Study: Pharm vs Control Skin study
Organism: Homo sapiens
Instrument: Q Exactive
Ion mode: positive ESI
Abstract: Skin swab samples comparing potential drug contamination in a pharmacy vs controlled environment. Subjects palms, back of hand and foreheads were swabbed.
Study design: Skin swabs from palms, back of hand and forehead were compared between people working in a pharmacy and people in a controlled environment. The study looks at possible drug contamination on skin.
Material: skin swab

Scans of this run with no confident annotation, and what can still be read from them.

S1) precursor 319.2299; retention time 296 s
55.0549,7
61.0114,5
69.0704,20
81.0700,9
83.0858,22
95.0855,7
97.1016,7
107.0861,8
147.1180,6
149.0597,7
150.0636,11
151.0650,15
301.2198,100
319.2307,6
Ion formula probably C20H31O3+.

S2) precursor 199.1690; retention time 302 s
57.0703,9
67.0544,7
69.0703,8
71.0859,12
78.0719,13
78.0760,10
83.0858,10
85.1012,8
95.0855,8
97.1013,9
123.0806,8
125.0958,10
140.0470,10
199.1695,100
Ion formula probably C12H23O2+. A better scan would help confirm this.
Peak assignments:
  199.1695 C12H23O2+ precursor
  125.0958 C8H13O+ (loss of C4H10O)
  97.1013 C7H13+
  95.0855 C7H11+
  85.1012 C6H13+
  83.0858 C6H11+
  71.0859 C5H11+
  69.0703 C5H9+
  67.0544 C5H7+
  57.0703 C4H9+

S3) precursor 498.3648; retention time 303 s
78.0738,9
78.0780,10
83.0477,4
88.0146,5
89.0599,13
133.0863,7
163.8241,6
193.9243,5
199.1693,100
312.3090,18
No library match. Tentative formulas, best first: C24H52NO9+ (46% of fragment height). Small ions: 133.0863 C6H13O3+, 89.0599 C4H9O2+.

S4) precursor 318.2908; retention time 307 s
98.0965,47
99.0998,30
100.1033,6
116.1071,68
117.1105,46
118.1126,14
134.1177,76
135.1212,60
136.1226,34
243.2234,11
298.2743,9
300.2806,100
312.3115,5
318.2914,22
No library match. No confident formula. Precursor loses H2O to 300.2806. Small ions: 116.1071 C6H14NO+, 98.0965 C6H12N+.

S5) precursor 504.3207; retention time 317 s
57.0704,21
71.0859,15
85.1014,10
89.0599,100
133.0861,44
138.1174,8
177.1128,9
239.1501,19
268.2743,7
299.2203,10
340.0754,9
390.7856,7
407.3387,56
Likely C12-alkyl-5-ethoxy-sulfate, CCCCCCCCCCCCOCCOCCOCCOCCOCCOS(=O)(=O)O or a close isomer (C22H46O9S, [M+NH4]+). Likely class: Organic sulfuric acids and derivatives.
Peak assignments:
  239.1501 C10H23O6+
  177.1128 C8H17O4+
  133.0861 C6H13O3+
  89.0599 C4H9O2+
  85.1014 C6H13+
  71.0859 C5H11+
  57.0704 C4H9+
Ranked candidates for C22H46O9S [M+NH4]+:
  C12-alkyl-5-ethoxy-sulfate, CCCCCCCCCCCCOCCOCCOCCOCCOCCOS(=O)(=O)O, p=0.71
  something else, p=0.29

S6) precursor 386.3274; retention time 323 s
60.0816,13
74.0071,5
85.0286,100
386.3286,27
Ion formula probably C22H44NO4+. A better scan would help confirm this.
Peak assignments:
  386.3286 C22H44NO4+ precursor
  85.0286 C4H5O2+
  60.0816 C3H10N+

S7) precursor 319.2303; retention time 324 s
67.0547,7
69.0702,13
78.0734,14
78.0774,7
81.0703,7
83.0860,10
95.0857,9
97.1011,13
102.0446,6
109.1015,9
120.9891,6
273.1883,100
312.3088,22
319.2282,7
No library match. Tentative formulas, best first: C17H35O3S+ (64% of fragment height). Top candidate: [M+H]+ of C17H34O3S. Assuming C17H35O3S+: fragment formulas: 273.1883 C15H29O2S+, 109.1015 C8H13+, 97.1011 C7H13+, 95.0857 C7H11+, 83.0860 C6H11+, 81.0703 C6H9+, 69.0702 C5H9+, 67.0547 C5H7+. Precursor loses C2H6O to 273.1883.

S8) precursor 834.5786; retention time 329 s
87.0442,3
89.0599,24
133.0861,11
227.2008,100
Likely CCCCCCCCCCCC(=O)OCCOCCOCCOCCOCCOCCOCCOCCOCCOCCOCCOCCOCCOCCO or a close isomer (C40H80O16, [M+NH4]+). Likely class: Fatty Acyls.
Peak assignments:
  227.2008 C14H27O2+
  133.0861 C6H13O3+
  89.0599 C4H9O2+
Ranked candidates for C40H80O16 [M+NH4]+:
  CCCCCCCCCCCC(=O)OCCOCCOCCOCCOCCOCCOCCOCCOCCOCCOCCOCCOCCOCCO, p=0.75
  something else, p=0.25

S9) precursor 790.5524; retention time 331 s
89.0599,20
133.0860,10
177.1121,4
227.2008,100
Likely CCCCCCCCCCCC(=O)OCCOCCOCCOCCOCCOCCOCCOCCOCCOCCOCCOCCOCCO or a close isomer (C38H76O15, [M+NH4]+). Likely class: Fatty Acyls.
Peak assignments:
  227.2008 C14H27O2+
  177.1121 C8H17O4+
  133.0860 C6H13O3+
  89.0599 C4H9O2+
Ranked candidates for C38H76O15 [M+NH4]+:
  CCCCCCCCCCCC(=O)OCCOCCOCCOCCOCCOCCOCCOCCOCCOCCOCCOCCOCCO, p=0.72
  something else, p=0.28

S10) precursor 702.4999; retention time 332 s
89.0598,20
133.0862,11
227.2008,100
Likely CCCCCCCCCCCC(=O)OCCOCCOCCOCCOCCOCCOCCOCCOCCOCCOCCO or a close isomer (C34H68O13, [M+NH4]+).
Peak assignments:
  227.2008 C14H27O2+
  133.0862 C6H13O3+
  89.0598 C4H9O2+
Ranked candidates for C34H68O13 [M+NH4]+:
  CCCCCCCCCCCC(=O)OCCOCCOCCOCCOCCOCCOCCOCCOCCOCCOCCO, p=0.75
  something else, p=0.25

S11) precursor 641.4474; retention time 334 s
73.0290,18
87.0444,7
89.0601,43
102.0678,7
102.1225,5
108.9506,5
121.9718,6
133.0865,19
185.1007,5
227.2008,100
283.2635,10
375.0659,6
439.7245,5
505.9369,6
Ion formula probably C32H65O12+. Another ion of the same compound would help confirm this.
Peak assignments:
  283.2635 C18H35O2+
  227.2008 C14H27O2+
  133.0865 C6H13O3+
  89.0601 C4H9O2+
  87.0444 C4H7O2+
  73.0290 C3H5O2+

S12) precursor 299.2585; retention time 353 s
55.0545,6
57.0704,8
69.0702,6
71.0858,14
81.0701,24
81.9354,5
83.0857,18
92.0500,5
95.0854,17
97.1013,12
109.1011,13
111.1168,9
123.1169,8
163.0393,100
The ion is C18H35O3+.

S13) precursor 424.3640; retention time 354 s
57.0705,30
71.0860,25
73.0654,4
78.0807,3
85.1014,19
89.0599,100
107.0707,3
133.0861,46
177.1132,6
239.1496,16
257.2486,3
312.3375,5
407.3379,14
[M+NH4]+ of C22H46O6; a weak lead is Laureth-5, CCCCCCCCCCCCOCCOCCOCCOCCOCCO or something close to it.
Peak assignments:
  407.3379 C22H47O6+ (loss of NH3)
  239.1496 C10H23O6+
  85.1014 C6H13+
  71.0860 C5H11+
  57.0705 C4H9+
Ranked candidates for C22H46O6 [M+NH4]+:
  Laureth-5, CCCCCCCCCCCCOCCOCCOCCOCCOCCO, p=0.69
  CCCCCC(C)CCCCCOCCOCCOCCOCCOCCO, p=0.07
  CCCCCCCCC(C)CCOCCOCCOCCOCCOCCO, p=0.06
  CCCCCCC(C)CCCCOCCOCCOCCOCCOCCO, p=0.03
  something else, p=0.15

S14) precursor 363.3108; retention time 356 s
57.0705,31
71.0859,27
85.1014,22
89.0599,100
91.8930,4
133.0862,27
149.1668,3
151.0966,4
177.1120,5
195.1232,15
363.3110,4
Likely 3,6,9,12-Tetraoxatetracosan-1-ol, CCCCCCCCCCCCOCCOCCOCCOCCO or a close isomer (C20H42O5, [M+H]+). Likely class: Organooxygen compounds.
Peak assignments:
  363.3110 C20H43O5+ precursor
  195.1232 C8H19O5+
  85.1014 C6H13+
  71.0859 C5H11+
  57.0705 C4H9+
Ranked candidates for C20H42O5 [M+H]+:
  3,6,9,12-Tetraoxatetracosan-1-ol, CCCCCCCCCCCCOCCOCCOCCOCCO, p=0.90
  something else, p=0.10

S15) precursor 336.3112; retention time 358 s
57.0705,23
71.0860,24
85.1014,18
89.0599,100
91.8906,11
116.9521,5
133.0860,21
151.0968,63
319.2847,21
Likely Triethylene Glycol Monododecyl Ether, CCCCCCCCCCCCOCCOCCOCCO or a close isomer (C18H38O4, [M+NH4]+).
Peak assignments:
  319.2847 C18H39O4+ (loss of NH3)
  151.0968 C6H15O4+
  85.1014 C6H13+
  71.0860 C5H11+
  57.0705 C4H9+
Ranked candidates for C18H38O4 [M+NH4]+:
  Triethylene Glycol Monododecyl Ether, CCCCCCCCCCCCOCCOCCOCCO, p=0.78
  2-[2-[2-(10-methylundecoxy)ethoxy]ethoxy]ethanol, CC(C)CCCCCCCCCOCCOCCOCCO, p=0.03
  something else, p=0.19

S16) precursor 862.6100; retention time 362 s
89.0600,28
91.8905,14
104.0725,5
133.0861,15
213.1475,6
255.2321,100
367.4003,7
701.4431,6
Likely CCCCCCCCCCCCCC(=O)OCCOCCOCCOCCOCCOCCOCCOCCOCCOCCOCCOCCOCCOCCO or a close isomer (C42H84O16, [M+NH4]+).
Peak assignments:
  255.2321 C16H31O2+
  133.0861 C6H13O3+
  89.0600 C4H9O2+
Ranked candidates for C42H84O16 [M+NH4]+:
  CCCCCCCCCCCCCC(=O)OCCOCCOCCOCCOCCOCCOCCOCCOCCOCCOCCOCCOCCOCCO, p=0.74
  something else, p=0.26

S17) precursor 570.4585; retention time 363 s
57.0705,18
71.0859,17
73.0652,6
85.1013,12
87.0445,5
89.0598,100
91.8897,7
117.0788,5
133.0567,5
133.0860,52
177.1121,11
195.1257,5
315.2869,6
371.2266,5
[M+NH4]+ of C29H60O9; a weak lead is CCCCCCCCCCCCCOCCOCCOCCOCCOCCOCCOCCOCCO or something close to it.
Peak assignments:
  177.1121 C8H17O4+
  133.0860 C6H13O3+
  89.0598 C4H9O2+
  87.0445 C4H7O2+
  85.1013 C6H13+
  73.0652 C4H9O+
  71.0859 C5H11+
  57.0705 C4H9+
Ranked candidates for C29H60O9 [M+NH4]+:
  CCCCCCCCCCCCCOCCOCCOCCOCCOCCOCCOCCOCCO, p=0.54
  CC(C)CCCCCCCCCCOCCOCCOCCOCCOCCOCCOCCOCCO, p=0.05
  CCCCCCCCCCCC(C)OCCOCCOCCOCCOCCOCCOCCOCCO, p=0.04
  something else, p=0.37

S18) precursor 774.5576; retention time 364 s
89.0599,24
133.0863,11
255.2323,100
Likely CCCCCCCCCCCCCC(=O)OCCOCCOCCOCCOCCOCCOCCOCCOCCOCCOCCOCCO or a close isomer (C38H76O14, [M+NH4]+).
Peak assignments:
  255.2323 C16H31O2+
  133.0863 C6H13O3+
  89.0599 C4H9O2+
Ranked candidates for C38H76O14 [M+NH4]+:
  CCCCCCCCCCCCCC(=O)OCCOCCOCCOCCOCCOCCOCCOCCOCCOCCOCCOCCO, p=0.70
  something else, p=0.30

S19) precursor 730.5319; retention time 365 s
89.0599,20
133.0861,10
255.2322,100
Likely CCCCCCCCCCCCCC(=O)OCCOCCOCCOCCOCCOCCOCCOCCOCCOCCOCCO or a close isomer (C36H72O13, [M+NH4]+). Likely class: Fatty Acyls.
Peak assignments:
  255.2322 C16H31O2+
  133.0861 C6H13O3+
  89.0599 C4H9O2+
Ranked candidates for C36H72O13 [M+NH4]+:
  CCCCCCCCCCCCCC(=O)OCCOCCOCCOCCOCCOCCOCCOCCOCCOCCOCCO, p=0.73
  something else, p=0.27

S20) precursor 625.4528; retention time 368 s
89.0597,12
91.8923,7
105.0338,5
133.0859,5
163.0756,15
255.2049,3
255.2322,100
[M+H]+ of C32H64O11; a weak lead is CCCCCCCCCCCCCC(=O)OCCOCCOCCOCCOCCOCCOCCOCCOCCO or something close to it.
Peak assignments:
  255.2322 C16H31O2+
  163.0756 C10H11O2+
  133.0859 C6H13O3+
  105.0338 C7H5O+
  89.0597 C4H9O2+
Ranked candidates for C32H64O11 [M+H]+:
  CCCCCCCCCCCCCC(=O)OCCOCCOCCOCCOCCOCCOCCOCCOCCO, p=0.69
  something else, p=0.31

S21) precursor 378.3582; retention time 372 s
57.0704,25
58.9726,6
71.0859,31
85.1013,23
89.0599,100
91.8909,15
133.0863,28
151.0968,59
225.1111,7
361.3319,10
[M+NH4]+ of C21H44O4; a weak lead is 2-[2-(2-pentadecoxyethoxy)ethoxy]ethanol, CCCCCCCCCCCCCCCOCCOCCOCCO or something close to it. Likely class: Organooxygen compounds.
Peak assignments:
  361.3319 C21H45O4+ (loss of NH3)
  151.0968 C6H15O4+
  85.1013 C6H13+
  71.0859 C5H11+
  57.0704 C4H9+
Ranked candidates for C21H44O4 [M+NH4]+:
  2-[2-(2-pentadecoxyethoxy)ethoxy]ethanol, CCCCCCCCCCCCCCCOCCOCCOCCO, p=0.37
  something else, p=0.63

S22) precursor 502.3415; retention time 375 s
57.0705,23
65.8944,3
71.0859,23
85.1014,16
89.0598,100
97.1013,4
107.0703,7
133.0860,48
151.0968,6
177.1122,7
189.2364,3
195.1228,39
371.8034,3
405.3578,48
[M+NH4]+ of C23H48O8S; a weak lead is CCCCCCCCCCCCCCCOCCOCCOCCOCCOS(=O)(=O)O or something close to it.
Peak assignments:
  405.3578 C23H49O5+ (loss of H3NO3S)
  195.1228 C8H19O5+
  177.1122 C8H17O4+
  151.0968 C6H15O4+
  133.0860 C6H13O3+
  107.0703 C4H11O3+
  89.0598 C4H9O2+
  85.1014 C6H13+
  71.0859 C5H11+
  57.0705 C4H9+
Ranked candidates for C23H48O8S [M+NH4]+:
  CCCCCCCCCCCCCCCOCCOCCOCCOCCOS(=O)(=O)O, p=0.62
  something else, p=0.38

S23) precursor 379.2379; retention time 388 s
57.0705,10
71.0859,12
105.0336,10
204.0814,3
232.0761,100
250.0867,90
Best structure, with high confidence: Octocrylene, CCCCC(CC)COC(=O)C(C#N)=C(c1ccccc1)c1ccccc1 (C24H27NO2, [M+NH4]+). Likely class: Benzene and substituted derivatives.
Peak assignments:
  250.0867 C16H12NO2+ (*OC(=O)C(C#N)=C(c1ccccc1)c1ccccc1)
  105.0336 C7H5O+
  71.0859 C5H11+
  57.0705 C4H9+ (*CCCC)
Ranked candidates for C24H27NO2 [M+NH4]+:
  Octocrylene, CCCCC(CC)COC(=O)C(C#N)=C(c1ccccc1)c1ccccc1, p=0.96
  something else, p=0.04

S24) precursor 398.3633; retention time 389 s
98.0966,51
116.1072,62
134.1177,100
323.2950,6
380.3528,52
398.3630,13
A weak lead: FA 18:1 amide of diisopropanolamine, C24H47NO3, [M+H]+.
Peak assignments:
  398.3630 C24H48NO3+ precursor
  380.3528 C24H46NO2+ (loss of H2O)
  323.2950 C21H39O2+ (loss of C3H9NO)
  134.1177 C6H16NO2+
  116.1072 C6H14NO+
  98.0966 C6H12N+

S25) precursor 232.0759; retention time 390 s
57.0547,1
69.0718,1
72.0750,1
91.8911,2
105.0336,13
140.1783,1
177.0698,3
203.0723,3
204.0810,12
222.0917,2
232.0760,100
[M+H-H2O]+ of C16H11NO2, probably 2-Cyano-3,3-diphenylacrylic acid, N#CC(C(=O)O)=C(c1ccccc1)c1ccccc1.
Peak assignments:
  232.0760 C16H10NO+ precursor
  204.0810 C15H10N+ (loss of CO)
  203.0723 C15H9N+•
  177.0698 C14H9+ (loss of C2HNO)
  105.0336 C7H5O+
Ranked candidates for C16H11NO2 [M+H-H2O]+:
  2-Cyano-3,3-diphenylacrylic acid, N#CC(C(=O)O)=C(c1ccccc1)c1ccccc1, p=0.79
  something else, p=0.21

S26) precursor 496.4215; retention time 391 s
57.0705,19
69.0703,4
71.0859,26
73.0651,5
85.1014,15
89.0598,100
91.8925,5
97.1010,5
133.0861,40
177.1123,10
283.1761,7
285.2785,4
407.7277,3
[M+NH4]+ of C26H54O7; a weak lead is 3,6,9,12,15,18-Hexaoxadotriacontan-1-ol, CCCCCCCCCCCCCCOCCOCCOCCOCCOCCOCCO or something close to it.
Peak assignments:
  283.1761 C12H27O7+
  97.1010 C7H13+
  85.1014 C6H13+
  73.0651 C4H9O+
  71.0859 C5H11+
  69.0703 C5H9+
  57.0705 C4H9+
Ranked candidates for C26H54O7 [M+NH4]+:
  3,6,9,12,15,18-Hexaoxadotriacontan-1-ol, CCCCCCCCCCCCCCOCCOCCOCCOCCOCCOCCO, p=0.58
  something else, p=0.42

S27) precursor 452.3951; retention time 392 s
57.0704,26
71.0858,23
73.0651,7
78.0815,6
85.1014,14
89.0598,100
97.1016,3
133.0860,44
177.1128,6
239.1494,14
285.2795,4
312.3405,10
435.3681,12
[M+NH4]+ of C24H50O6; a weak lead is CCCCCCCCCCCCCCOCCOCCOCCOCCOCCO or something close to it. Likely class: Organooxygen compounds.
Peak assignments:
  435.3681 C24H51O6+ (loss of NH3)
  239.1494 C10H23O6+
  85.1014 C6H13+
  73.0651 C4H9O+
  71.0858 C5H11+
  57.0704 C4H9+
Ranked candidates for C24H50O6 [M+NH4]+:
  CCCCCCCCCCCCCCOCCOCCOCCOCCOCCO, p=0.54
  something else, p=0.46

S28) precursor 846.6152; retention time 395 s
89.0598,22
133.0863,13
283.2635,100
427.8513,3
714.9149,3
Likely CCCCCCCCCCCCCCCC(=O)OCCOCCOCCOCCOCCOCCOCCOCCOCCOCCOCCOCCOCCO or a close isomer (C42H84O15, [M+NH4]+).
Peak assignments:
  283.2635 C18H35O2+
  133.0863 C6H13O3+
  89.0598 C4H9O2+
Ranked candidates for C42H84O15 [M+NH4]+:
  CCCCCCCCCCCCCCCC(=O)OCCOCCOCCOCCOCCOCCOCCOCCOCCOCCOCCOCCOCCO, p=0.73
  something else, p=0.27

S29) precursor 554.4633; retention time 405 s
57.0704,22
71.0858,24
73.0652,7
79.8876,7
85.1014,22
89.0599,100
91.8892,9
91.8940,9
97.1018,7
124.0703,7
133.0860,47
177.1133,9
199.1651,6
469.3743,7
[M+NH4]+ of C29H60O8; a weak lead is CCCCCCCCCCCCCCCOCCOCCOCCOCCOCCOCCOCCO or something close to it.
Peak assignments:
  97.1018 C7H13+
  85.1014 C6H13+
  73.0652 C4H9O+
  71.0858 C5H11+
  57.0704 C4H9+
Ranked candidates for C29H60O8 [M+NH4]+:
  CCCCCCCCCCCCCCCOCCOCCOCCOCCOCCOCCOCCO, p=0.61
  something else, p=0.39
